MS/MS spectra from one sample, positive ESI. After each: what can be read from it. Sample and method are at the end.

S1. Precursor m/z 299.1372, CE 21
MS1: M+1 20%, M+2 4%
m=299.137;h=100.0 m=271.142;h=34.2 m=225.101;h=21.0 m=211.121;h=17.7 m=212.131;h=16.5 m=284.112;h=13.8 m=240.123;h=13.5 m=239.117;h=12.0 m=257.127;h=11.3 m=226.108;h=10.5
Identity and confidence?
Ion C17H19N2O3+, likely [M+H]+ of C17H18N2O3; structure open. (p = 0.77). tR 689 s.
Peaks: 211.121: C14H15N2+ loss of C3H4O3 | 225.101: C14H13N2O+ loss of C3H6O2 | 226.108: C14H14N2O+• | 239.117: C15H15N2O+ loss of C2H4O2 | 240.123: C15H16N2O+• | 271.142: C16H19N2O2+ loss of CO | 299.137: C17H19N2O3+ precursor

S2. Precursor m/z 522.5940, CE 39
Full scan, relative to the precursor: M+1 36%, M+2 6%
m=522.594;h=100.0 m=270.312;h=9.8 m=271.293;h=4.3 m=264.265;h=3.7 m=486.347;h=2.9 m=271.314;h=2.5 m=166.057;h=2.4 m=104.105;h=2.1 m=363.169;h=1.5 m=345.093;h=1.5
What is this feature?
Tentative composition C36H76N+. tR 692 s.

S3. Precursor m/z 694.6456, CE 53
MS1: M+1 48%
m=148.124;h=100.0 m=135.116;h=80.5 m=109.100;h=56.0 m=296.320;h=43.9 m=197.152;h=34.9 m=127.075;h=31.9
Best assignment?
Tentative composition C47H84NO2+. (p = 0.63). tR 701 s.
Peaks: 109.100: C8H13+ | 127.075: C7H11O2+ | 135.116: C10H15+ | 148.124: C11H16+• | 197.152: C12H21O2+
Chance of each structure for C47H80O2 [M+NH4]+: 0.20 CCCCCC=CCC=CCC=CCCCCC(=O)OC1CCC2(C)C(CCC3C2CCC2(C)C(C(C)CCC(CC)C(C)C)CCC32)C1 | 0.08 CCCCCCC=CC=CCCCCCCCC(=O)OC1CCC2(C)C(=CCC3C2CCC2(C)C(C(C)CCC(CC)C(C)C)CCC32)C1 | 0.72 not listed

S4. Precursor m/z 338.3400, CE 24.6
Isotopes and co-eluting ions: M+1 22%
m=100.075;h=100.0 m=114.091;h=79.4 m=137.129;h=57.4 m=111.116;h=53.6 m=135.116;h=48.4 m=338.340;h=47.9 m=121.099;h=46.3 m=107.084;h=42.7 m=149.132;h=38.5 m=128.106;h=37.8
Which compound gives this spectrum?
Tentatively the lipid FA 22:1 amide (C22H43NO, [M+H]+). (p = 0.52). tR 686 s.
Peaks: 100.075: C5H10NO+ | 107.084: C8H11+ | 111.116: C8H15+ | 114.091: C6H12NO+ | 121.099: C9H13+ | 128.106: C7H14NO+ | 135.116: C10H15+ | 149.132: C11H17+ | 338.340: C22H44NO+ precursor

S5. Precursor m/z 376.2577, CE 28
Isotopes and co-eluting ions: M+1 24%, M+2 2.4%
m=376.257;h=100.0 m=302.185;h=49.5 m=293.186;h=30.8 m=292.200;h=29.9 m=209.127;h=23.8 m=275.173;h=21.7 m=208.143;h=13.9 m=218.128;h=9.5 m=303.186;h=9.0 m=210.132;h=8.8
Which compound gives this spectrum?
[M+H]+ of C21H33N3O3; best candidate, uncertain: CC(C)(C)C(=O)Nc1cc(NC(=O)C(C)(C)C)cc(NC(=O)C(C)(C)C)c1. Likely class: Benzene and substituted derivatives. (p = 0.50). tR 687 s.
Peaks: 208.143: C11H18N3O+ | 209.127: C11H17N2O2+ | 218.128: C14H18O2+• | 275.173: C16H23N2O2+ | 292.200: C16H26N3O2+ loss of C5H8O | 293.186: C19H23N3+• | 302.185: C19H26O3+• | 376.257: C21H34N3O3+ precursor
Chance of each structure for C21H33N3O3 [M+H]+: 0.50 CC(C)(C)C(=O)Nc1cc(NC(=O)C(C)(C)C)cc(NC(=O)C(C)(C)C)c1 | 0.50 not listed

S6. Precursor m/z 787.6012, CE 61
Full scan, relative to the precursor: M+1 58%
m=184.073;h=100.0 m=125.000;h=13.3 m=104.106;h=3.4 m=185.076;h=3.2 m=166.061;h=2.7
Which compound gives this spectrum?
Ion formula C44H85NO8P+; adduct and structure open. The selected precursor is its M+1 isotope peak. tR 692 s.

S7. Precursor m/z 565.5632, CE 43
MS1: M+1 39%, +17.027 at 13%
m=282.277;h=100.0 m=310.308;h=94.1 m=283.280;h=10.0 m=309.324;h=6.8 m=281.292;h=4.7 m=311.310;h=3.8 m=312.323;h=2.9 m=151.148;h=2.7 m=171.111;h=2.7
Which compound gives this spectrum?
[M+H]+ of C36H72N2O2; probably N-[2-(hexadecanoylamino)ethyl]octadecanamide, CCCCCCCCCCCCCCCCCC(=O)NCCNC(=O)CCCCCCCCCCCCCCC or a near isomer. (p = 0.71). tR 689 s.
Peaks: 281.292: C18H37N2+ | 282.277: C18H36NO+ | 309.324: C20H41N2+ | 310.308: C20H40NO+
Chance of each structure for C36H72N2O2 [M+H]+: 0.71 N-[2-(hexadecanoylamino)ethyl]octadecanamide, CCCCCCCCCCCCCCCCCC(=O)NCCNC(=O)CCCCCCCCCCCCCCC | 0.29 not listed

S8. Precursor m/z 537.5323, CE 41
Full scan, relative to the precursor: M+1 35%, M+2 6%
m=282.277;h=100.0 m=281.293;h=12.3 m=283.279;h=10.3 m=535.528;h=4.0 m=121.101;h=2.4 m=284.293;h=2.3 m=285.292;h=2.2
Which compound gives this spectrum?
[M+H]+ of C34H68N2O2; a weak lead is N-[2-(hexadecanoylamino)ethyl]hexadecanamide, CCCCCCCCCCCCCCCC(=O)NCCNC(=O)CCCCCCCCCCCCCCC or something close to it. Likely class: Fatty Acyls. (p = 0.65). tR 702 s.
Peaks: 281.293: C18H37N2+ | 282.277: C18H36NO+
Chance of each structure for C34H68N2O2 [M+H]+: 0.65 N-[2-(hexadecanoylamino)ethyl]hexadecanamide, CCCCCCCCCCCCCCCC(=O)NCCNC(=O)CCCCCCCCCCCCCCC | 0.35 not listed

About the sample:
Organism: Homo sapiens
Acquired on: Agilent 6550 QTOF
Sample: material: follicular fluid; method: RPLC positive mode; fertility status: Control; sample source: Follicular fluid
Study: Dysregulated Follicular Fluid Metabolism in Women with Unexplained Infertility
